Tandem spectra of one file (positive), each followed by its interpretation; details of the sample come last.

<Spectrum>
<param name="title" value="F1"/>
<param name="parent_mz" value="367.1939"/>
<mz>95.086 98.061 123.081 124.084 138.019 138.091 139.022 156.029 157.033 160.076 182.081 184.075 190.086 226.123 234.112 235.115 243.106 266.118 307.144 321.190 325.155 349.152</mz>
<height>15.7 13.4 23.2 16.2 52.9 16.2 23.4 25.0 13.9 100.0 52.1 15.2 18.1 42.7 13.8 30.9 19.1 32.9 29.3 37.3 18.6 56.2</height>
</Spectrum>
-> Mass differences fit CH2O2 to 321.190. Small ions: 156.029 C6H6NO4+, 138.091 C8H12NO+, 123.081 C8H11O+, 98.061 C5H8NO+, 95.086 C7H11+. RT = 14.5 min

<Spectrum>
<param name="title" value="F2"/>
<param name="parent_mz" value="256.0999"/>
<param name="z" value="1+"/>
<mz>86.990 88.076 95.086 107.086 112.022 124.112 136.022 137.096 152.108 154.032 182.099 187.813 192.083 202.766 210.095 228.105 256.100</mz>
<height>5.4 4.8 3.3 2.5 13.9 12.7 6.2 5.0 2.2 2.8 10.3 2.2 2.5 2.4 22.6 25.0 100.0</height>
<label>"C3H3OS+" "C4H10NO+" "C7H11+" "C8H11+" "C5H6NS+" "C8H14N+" "C7H6NS+" "C9H13O+" "C9H14NO+" "C7H8NOS+" "C10H16NS+ (C2H2O3 lost)" "" "" "" "C11H16NOS+ (CH2O2 lost)" "" "C12H18NO3S+ precursor"</label>
</Spectrum>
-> Tentative composition C12H18NO3S+. Confidence 0.83. RT = 14.6 min

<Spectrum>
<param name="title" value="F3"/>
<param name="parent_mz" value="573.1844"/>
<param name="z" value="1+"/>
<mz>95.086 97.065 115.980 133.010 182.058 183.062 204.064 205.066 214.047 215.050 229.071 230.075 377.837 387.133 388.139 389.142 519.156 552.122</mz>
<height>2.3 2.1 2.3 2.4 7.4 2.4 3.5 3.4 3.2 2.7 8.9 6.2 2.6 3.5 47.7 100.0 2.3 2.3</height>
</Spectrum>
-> Formula candidates: C29H30N2NaO9+ (score 0.35, explains 83%). RT = 14.4 min

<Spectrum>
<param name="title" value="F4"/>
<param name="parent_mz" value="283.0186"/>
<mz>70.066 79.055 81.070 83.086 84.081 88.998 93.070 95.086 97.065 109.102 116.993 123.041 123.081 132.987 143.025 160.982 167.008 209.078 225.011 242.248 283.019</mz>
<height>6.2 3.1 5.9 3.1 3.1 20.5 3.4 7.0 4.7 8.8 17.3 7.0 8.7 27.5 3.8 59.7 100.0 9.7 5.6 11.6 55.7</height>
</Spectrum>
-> Small ions: 81.070 C6H9+, 70.066 C4H8N+. RT = 13.9 min

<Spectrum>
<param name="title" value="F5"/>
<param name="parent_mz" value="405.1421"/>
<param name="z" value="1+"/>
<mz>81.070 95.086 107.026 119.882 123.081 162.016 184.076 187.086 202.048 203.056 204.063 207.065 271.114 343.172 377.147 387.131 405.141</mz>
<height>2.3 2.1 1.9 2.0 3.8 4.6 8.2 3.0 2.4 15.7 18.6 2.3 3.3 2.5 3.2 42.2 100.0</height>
<label>"C6H9+" "C7H11+" "" "" "C8H11O+" "C6H5NNaO3+" "C12H10NO+" "C11H11N2O+" "C9H9NNaO3+" "C9H10NNaO3+•" "C9H11NNaO3+" "C11H11O4+" "" "" "C20H22N2NaO4+ (CO lost)" "" "C21H22N2NaO5+ precursor"</label>
</Spectrum>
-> Likely formula C21H22N2O5 ([M+Na]+, ion C21H22N2NaO5+). Confidence 0.74. RT = 14.7 min

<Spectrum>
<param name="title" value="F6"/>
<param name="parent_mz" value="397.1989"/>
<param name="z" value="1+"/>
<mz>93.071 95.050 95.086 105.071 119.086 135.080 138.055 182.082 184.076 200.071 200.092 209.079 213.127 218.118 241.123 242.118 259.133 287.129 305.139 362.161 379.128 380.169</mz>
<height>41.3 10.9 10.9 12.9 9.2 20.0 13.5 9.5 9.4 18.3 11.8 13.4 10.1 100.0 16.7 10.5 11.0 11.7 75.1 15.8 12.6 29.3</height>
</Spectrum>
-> Small ions: 138.055 C7H8NO2+, 119.086 C9H11+, 95.050 C6H7O+, 93.071 C7H9+. RT = 14.4 min

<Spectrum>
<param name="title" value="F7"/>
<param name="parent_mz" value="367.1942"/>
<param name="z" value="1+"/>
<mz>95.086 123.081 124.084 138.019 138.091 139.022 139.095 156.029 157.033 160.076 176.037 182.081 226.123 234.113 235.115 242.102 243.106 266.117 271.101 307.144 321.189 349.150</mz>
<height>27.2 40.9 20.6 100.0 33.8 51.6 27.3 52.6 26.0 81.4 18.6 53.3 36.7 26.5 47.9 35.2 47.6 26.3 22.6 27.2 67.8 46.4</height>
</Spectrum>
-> Mass differences fit CH2O2 to 321.189. Small ions: 138.091 C8H12NO+, 123.081 C8H11O+, 95.086 C7H11+. RT = 14.1 min

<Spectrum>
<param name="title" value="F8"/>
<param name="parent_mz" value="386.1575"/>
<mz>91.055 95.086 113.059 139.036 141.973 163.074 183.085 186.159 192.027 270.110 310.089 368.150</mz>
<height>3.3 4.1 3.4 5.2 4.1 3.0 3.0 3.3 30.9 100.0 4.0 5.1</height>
<label>"" "C7H11+" "" "C5H8NaO3+" "" "" "" "" "C7H7NNaO4+" "C14H17NNaO3+" "" ""</label>
</Spectrum>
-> Tentative composition C19H25NNaO6+. This ion alone may not settle the call. Confidence 0.89. RT = 14.7 min

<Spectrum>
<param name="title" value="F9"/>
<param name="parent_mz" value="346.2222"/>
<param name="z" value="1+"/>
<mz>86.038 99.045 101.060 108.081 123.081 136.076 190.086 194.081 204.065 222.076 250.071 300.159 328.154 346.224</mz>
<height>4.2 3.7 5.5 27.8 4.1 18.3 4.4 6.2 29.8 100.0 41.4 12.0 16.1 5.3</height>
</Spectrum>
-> Small ions: 136.076 C8H10NO+, 108.081 C7H10N+, 101.060 C5H9O2+. Possible markers: 136.076 (tyrosine immonium). RT = 14.5 min

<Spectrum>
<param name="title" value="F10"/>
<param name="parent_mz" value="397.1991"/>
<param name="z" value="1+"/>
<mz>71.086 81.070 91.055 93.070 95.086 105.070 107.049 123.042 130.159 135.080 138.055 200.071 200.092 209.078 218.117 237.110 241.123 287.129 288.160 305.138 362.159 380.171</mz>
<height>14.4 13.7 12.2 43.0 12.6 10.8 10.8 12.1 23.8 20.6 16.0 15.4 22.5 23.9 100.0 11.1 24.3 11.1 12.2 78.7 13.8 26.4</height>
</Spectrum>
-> Small ions: 138.055 C7H8NO2+, 130.159 C8H20N+, 107.049 C7H7O+, 105.070 C8H9+, 95.086 C7H11+, 93.070 C7H9+, 91.055 C7H7+, 81.070 C6H9+. RT = 14.0 min

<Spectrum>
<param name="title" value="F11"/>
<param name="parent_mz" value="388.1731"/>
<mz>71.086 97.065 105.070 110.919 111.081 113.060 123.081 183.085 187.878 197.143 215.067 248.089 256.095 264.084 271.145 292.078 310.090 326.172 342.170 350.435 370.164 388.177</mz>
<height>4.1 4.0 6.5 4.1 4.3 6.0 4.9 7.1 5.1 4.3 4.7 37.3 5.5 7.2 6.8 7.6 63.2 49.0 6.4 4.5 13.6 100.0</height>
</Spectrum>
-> Mass differences fit H2O to 370.164. Small ions: 123.081 C8H11O+, 113.060 C6H9O2+, 111.081 C7H11O+, 105.070 C8H9+, 97.065 C6H9O+, 71.086 C5H11+. RT = 14.6 min

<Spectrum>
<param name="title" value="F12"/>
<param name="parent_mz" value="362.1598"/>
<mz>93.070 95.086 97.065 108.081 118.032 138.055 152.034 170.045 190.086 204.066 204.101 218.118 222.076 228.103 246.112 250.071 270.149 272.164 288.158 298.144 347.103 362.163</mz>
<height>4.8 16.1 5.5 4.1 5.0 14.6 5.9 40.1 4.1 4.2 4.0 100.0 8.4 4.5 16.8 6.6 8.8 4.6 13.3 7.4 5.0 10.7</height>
<label>"C7H9+" "C7H11+" "C6H9O+" "C7H10N+" "" "C7H8NO2+" "C7H6NO3+" "C7H8NO4+" "C11H12NO2+" "C11H10NO3+" "" "C13H16NO2+" "C11H12NO4+" "C14H14NO2+" "" "C12H12NO5+" "C17H20NO2+ (C2H4O4 lost)" "" "" "C18H20NO3+ (CH2O2 + H2O lost)" "" "C19H24NO6+ precursor"</label>
</Spectrum>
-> Likely formula C19H23NO6 ([M+H]+, ion C19H24NO6+). Confidence 0.86. RT = 14.6 min

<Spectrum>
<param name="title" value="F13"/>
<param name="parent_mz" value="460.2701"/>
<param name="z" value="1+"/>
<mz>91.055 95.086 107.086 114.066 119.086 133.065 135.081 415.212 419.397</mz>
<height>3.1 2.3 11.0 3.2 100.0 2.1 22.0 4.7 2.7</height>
<label>"" "" "C8H11+" "" "C9H11+" "" "C9H11O+" "C23H28N4NaO2+ (C2H7N lost)" ""</label>
</Spectrum>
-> Tentative composition C25H35N5NaO2+. A better scan would help confirm this. Confidence 0.69. RT = 14.1 min

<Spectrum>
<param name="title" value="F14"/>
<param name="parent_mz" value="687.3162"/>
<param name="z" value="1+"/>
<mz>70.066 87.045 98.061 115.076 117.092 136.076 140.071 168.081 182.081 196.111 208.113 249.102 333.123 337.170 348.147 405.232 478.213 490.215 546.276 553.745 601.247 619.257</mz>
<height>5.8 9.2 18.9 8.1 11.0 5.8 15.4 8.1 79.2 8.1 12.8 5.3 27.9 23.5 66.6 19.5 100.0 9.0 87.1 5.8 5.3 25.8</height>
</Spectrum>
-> Small ions: 140.071 C7H10NO2+, 136.076 C8H10NO+, 117.092 C6H13O2+, 115.076 C6H11O2+. RT = 14.4 min

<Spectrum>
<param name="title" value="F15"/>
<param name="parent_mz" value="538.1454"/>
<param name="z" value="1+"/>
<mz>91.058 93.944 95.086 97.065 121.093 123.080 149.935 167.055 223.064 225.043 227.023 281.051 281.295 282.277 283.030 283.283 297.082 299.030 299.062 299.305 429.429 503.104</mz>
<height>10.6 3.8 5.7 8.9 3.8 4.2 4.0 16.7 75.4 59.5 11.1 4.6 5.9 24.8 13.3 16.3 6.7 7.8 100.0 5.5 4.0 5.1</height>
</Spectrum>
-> Likely siloxane background ion. Confidence 0.95. RT = 14.6 min

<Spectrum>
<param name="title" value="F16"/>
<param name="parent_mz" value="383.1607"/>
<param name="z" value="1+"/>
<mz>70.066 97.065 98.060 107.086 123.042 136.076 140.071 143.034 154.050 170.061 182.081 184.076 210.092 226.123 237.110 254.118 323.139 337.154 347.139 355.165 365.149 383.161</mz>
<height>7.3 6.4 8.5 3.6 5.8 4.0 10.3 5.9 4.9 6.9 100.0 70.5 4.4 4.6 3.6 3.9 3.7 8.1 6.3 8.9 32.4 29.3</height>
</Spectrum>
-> Small ions: 143.034 C6H7O4+, 140.071 C7H10NO2+, 98.060 C5H8NO+, 97.065 C6H9O+. RT = 14.4 min

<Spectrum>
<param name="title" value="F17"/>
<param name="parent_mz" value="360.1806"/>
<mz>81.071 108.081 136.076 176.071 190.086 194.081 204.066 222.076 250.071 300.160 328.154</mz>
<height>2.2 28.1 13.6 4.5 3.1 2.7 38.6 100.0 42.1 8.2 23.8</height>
<label>"" "C7H10N+" "C8H10NO+" "C10H10NO2+" "" "" "C11H10NO3+" "C11H12NO4+" "C12H12NO5+" "C18H22NO3+ (C2H4O2 lost)" "C19H22NO4+ (CH4O lost)"</label>
</Spectrum>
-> Likely formula C20H25NO5 ([M+H]+, ion C20H26NO5+). Confidence 0.87. RT = 14.6 min

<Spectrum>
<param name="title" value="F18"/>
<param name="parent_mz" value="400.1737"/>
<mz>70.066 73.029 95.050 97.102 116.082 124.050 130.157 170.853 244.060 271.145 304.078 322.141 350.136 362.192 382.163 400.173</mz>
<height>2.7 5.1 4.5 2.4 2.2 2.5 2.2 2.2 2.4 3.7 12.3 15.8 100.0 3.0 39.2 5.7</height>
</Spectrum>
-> Formula candidates: C15H31NO9P+ (score 0.73, explains 56%); C20H27NNaO6+ (score 0.11, explains 60%). Top candidate: [M+H]+ of C15H30NO9P. Under C15H31NO9P+: fragment formulas: 382.163 C15H29NO8P+, 350.136 C14H25NO7P+, 322.141 C13H25NO6P+, 95.050 C6H7O+, 73.029 C3H5O2+. Mass differences fit H2O to 382.163. RT = 14.7 min

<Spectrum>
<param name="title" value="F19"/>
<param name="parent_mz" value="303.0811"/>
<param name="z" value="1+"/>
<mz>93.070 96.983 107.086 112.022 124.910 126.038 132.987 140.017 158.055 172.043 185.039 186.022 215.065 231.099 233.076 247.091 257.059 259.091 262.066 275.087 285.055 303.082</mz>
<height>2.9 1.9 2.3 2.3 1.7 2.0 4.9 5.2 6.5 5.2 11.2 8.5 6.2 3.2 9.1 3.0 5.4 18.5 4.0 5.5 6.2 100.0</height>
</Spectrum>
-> Mass differences fit CO to 275.087, CO2 to 259.091. Small ions: 107.086 C8H11+, 93.070 C7H9+. RT = 14.0 min

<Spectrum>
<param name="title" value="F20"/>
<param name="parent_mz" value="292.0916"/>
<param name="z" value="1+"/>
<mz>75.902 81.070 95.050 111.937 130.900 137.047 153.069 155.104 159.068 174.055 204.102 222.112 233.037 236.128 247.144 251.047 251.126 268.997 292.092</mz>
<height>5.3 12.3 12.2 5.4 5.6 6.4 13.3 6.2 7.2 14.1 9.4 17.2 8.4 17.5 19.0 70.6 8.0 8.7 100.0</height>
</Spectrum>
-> Small ions: 95.050 C6H7O+, 81.070 C6H9+. RT = 14.0 min

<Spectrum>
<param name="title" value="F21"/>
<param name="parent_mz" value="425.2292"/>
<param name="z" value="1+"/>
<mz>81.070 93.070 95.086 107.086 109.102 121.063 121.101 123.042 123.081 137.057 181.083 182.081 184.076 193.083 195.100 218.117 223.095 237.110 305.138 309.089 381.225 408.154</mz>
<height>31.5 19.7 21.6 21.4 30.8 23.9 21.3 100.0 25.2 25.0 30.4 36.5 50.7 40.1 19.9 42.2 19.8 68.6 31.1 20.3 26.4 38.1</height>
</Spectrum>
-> Small ions: 123.081 C8H11O+, 121.101 C9H13+, 109.102 C8H13+, 95.086 C7H11+, 93.070 C7H9+, 81.070 C6H9+. RT = 14.0 min

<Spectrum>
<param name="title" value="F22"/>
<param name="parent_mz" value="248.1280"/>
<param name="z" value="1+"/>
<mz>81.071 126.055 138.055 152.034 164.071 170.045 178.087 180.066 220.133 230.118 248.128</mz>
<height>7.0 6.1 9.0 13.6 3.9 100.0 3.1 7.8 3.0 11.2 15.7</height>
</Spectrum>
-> Composition C14H18NO3+; not identified further. Some main peaks are unassigned, so the spectrum may be mixed. RT = 14.5 min

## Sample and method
Organism or sample type: Streptomyces pratensis
MS platform: Q Exactive
Extract: PBS
Genotype: wild type
Medium: SY
Dataset: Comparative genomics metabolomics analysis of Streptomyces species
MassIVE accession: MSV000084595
